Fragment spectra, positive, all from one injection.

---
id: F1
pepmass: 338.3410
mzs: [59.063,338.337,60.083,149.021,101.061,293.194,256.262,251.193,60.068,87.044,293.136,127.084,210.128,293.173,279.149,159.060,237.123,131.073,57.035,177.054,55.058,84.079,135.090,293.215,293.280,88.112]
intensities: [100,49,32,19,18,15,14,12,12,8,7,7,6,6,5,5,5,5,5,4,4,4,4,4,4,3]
Ion formula probably C22H44NO+. The call may need more than this one scan. Some main peaks are unassigned, so the spectrum may be mixed. Eluted at 185 s.

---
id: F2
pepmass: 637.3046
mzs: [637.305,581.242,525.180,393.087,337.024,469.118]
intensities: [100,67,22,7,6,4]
ion: ["C33H51O8P2+ (precursor)","C29H43O8P2+","C25H35O8P2+","C15H23O8P2+",null,"C21H27O8P2+"]
Ion formula probably C33H51O8P2+. Another ion of the same compound would help confirm this. Confidence 0.74. Eluted at 160 s.

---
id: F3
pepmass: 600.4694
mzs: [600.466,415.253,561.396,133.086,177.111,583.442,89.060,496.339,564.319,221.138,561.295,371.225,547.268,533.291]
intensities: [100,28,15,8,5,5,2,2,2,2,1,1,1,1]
ion: ["C30H66NO10+ (precursor)","C18H39O10+",null,"C6H13O3+","C8H17O4+","C30H63O10+","C4H9O2+",null,null,"C10H21O5+",null,"C16H35O9+",null,null]
[M+NH4]+ of C30H62O10; probably Polidocanol, CCCCCCCCCCCCOCCOCCOCCOCCOCCOCCOCCOCCOCCO or a near isomer. Class: Organooxygen compounds. Confidence 0.81. Eluted at 96 s.
Possible structures for C30H62O10 [M+NH4]+ (probability): Polidocanol, CCCCCCCCCCCCOCCOCCOCCOCCOCCOCCOCCOCCOCCO 0.81; something else 0.19

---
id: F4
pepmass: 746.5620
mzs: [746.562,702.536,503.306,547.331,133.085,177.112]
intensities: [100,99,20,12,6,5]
Ion formula probably C37H80NO13+. This scan alone may not settle the call. Eluted at 110 s.

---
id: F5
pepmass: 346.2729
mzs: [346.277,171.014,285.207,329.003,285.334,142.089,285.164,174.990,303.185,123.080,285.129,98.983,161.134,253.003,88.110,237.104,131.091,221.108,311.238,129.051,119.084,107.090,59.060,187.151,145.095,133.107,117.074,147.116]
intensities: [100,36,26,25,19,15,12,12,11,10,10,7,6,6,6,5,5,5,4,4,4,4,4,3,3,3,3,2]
Small ions: 147.116 C11H15+, 59.060 C2H7N2+. Eluted at 103 s.

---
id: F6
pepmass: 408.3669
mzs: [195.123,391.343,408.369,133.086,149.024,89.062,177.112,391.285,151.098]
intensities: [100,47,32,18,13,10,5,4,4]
ion: ["C8H19O5+","C22H47O5+","C22H50NO5+ (precursor)",null,null,null,null,null,null]
Tentatively 2-[2-[2-(2-tetradecoxyethoxy)ethoxy]ethoxy]ethanol, CCCCCCCCCCCCCCOCCOCCOCCOCCO or a related isomer (C22H46O5, [M+NH4]+). Class: Organooxygen compounds. Confidence 0.51. Eluted at 152 s.
Possible structures for C22H46O5 [M+NH4]+ (probability): 2-[2-[2-(2-tetradecoxyethoxy)ethoxy]ethoxy]ethanol, CCCCCCCCCCCCCCOCCOCCOCCOCCO 0.51; something else 0.49

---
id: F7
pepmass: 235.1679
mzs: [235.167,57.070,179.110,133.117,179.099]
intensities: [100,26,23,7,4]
Ion formula probably C15H23O2+. This scan alone may not settle the call. Eluted at 170 s.

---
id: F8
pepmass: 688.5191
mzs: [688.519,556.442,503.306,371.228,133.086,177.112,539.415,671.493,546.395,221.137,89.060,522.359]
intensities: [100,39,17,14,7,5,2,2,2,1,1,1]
ion: ["C34H74NO12+ (precursor)",null,"C22H47O12+","C16H35O9+","C6H13O3+","C8H17O4+","C28H59O9+","C34H71O12+",null,null,null,null]
Ion formula probably C34H74NO12+. Confidence 0.58. Eluted at 92 s.
Possible structures for C34H70O12 [M+NH4]+ (probability): CCCCCCCCCCCCOCCOCCOCCOCCOCCOCCOCCOCCOCCOCCOCCO 0.10; something else 0.90

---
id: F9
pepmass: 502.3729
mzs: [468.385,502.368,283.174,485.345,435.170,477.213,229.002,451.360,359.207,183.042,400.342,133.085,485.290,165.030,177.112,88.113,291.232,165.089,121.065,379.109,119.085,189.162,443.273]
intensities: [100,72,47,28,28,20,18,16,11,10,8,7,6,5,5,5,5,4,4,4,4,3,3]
Losses from the precursor: NH3 to 485.345, H2S to 468.385. Eluted at 94 s.

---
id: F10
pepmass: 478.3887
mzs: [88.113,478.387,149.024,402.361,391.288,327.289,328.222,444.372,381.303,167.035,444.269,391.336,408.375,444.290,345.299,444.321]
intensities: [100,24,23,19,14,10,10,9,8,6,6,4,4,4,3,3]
Ion formula probably C29H52NO4+. The call may need more than this one scan. Eluted at 184 s.

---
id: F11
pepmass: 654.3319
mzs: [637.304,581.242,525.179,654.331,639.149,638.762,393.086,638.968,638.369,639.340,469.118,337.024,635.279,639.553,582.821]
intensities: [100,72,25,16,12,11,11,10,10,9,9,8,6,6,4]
ion: ["C33H51O8P2+","C29H43O8P2+","C25H35O8P2+","C33H54NO8P2+ (precursor)",null,null,"C15H23O8P2+",null,null,null,"C21H27O8P2+",null,null,null,null]
Tentatively CC(C)(C)c1ccc(OP2(=O)OCC3(CO2)COP(=O)(Oc2ccc(C(C)(C)C)cc2C(C)(C)C)OC3)c(C(C)(C)C)c1 (C33H50O8P2, [M+NH4]+). Confidence 0.62. Eluted at 157 s.
Possible structures for C33H50O8P2 [M+NH4]+ (probability): CC(C)(C)c1ccc(OP2(=O)OCC3(CO2)COP(=O)(Oc2ccc(C(C)(C)C)cc2C(C)(C)C)OC3)c(C(C)(C)C)c1 0.62; something else 0.38

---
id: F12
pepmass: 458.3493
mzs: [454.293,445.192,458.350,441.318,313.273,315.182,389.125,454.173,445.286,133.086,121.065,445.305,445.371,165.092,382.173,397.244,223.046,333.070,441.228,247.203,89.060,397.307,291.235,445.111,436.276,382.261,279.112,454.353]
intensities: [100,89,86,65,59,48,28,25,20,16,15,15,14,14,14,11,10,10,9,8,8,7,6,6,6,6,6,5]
Small ions: 165.092 C10H13O2+, 133.086 C6H13O3+, 89.060 C4H9O2+. Eluted at 96 s.

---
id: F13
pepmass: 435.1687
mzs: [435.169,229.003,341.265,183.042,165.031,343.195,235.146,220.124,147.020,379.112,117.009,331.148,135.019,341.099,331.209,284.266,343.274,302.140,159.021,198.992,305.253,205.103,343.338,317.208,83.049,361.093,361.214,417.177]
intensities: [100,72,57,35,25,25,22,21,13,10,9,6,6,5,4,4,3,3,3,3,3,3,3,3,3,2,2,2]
ion: ["C19H33O7P2+ (precursor)",null,null,null,"C5H10O4P+",null,null,"C17H16+•","C5H8O3P+",null,null,null,null,null,null,null,null,null,"C6H8O3P+","C4H9O5P2+",null,null,null,null,null,null,null,null]
Ion C19H33O7P2+, likely [M+H]+ of C19H32O7P2; structure open. Class: Benzene and substituted derivatives. This scan alone may not settle the call. Confidence 0.83. Eluted at 111 s.
Possible structures for C19H32O7P2 [M+H]+ (probability): CC(C)(C)c1ccc(OP2OCC(CO)(COP(O)O)CO2)c(C(C)(C)C)c1 (in silico) 0.16; something else 0.84

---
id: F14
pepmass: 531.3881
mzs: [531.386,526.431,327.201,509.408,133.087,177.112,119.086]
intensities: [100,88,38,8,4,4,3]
The ion is C27H56NaO8+. Another ion of the same compound would help confirm this. Eluted at 113 s.

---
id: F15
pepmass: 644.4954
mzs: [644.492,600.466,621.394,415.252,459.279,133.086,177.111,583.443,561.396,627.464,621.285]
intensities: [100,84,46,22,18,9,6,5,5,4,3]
Ion C32H70NO11+, likely [M+NH4]+ of C32H66O11; structure open. Eluted at 97 s.

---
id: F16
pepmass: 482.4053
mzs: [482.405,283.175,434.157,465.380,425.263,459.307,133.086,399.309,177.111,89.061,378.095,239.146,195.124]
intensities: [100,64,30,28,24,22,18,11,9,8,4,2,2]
ion: ["C25H56NO7+ (precursor)","C12H27O7+",null,"C25H53O7+",null,null,null,null,null,null,null,null,null]
Ion C25H56NO7+, likely [M+NH4]+ of C25H52O7; structure open. Class: Organooxygen compounds. This scan alone may not settle the call. Confidence 0.86. Eluted at 127 s.
Possible structures for C25H52O7 [M+NH4]+ (probability): CCCCCCCCCCCCCOCCOCCOCCOCCOCCOCCO 0.18; CCCCCCCCCCCC(C)OCCOCCOCCOCCOCCOCCO (in silico) 0.08; something else 0.74

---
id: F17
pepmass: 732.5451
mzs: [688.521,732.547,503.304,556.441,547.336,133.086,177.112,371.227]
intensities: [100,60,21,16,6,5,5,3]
Ion formula probably C36H78NO13+. This scan alone may not settle the call. Eluted at 92 s.

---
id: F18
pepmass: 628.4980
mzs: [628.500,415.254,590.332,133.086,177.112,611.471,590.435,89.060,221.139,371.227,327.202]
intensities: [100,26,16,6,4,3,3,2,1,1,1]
ion: [null,"C18H39O10+",null,"C6H13O3+","C8H17O4+","C32H67O10+",null,"C4H9O2+","C10H21O5+","C16H35O9+",null]
Ion C32H70NO10+, likely [M+NH4]+ of C32H66O10; structure open. Confidence 0.88. Eluted at 133 s.
Possible structures for C32H66O10 [M+NH4]+ (probability): CCCCCCCCCCCCCCOCCOCCOCCOCCOCCOCCOCCOCCOCCO 0.39; CCCCCCCCCCCCC(C)OCCOCCOCCOCCOCCOCCOCCOCCOCCO (in silico) 0.04; something else 0.57

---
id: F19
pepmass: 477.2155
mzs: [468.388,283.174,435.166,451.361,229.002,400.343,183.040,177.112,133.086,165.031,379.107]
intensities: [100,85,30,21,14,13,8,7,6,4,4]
Ion formula probably C22H39O7P2+. This scan alone may not settle the call. Eluted at 94 s.

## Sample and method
Method: QTOF positive mode
Run type: pooled QC
Dataset: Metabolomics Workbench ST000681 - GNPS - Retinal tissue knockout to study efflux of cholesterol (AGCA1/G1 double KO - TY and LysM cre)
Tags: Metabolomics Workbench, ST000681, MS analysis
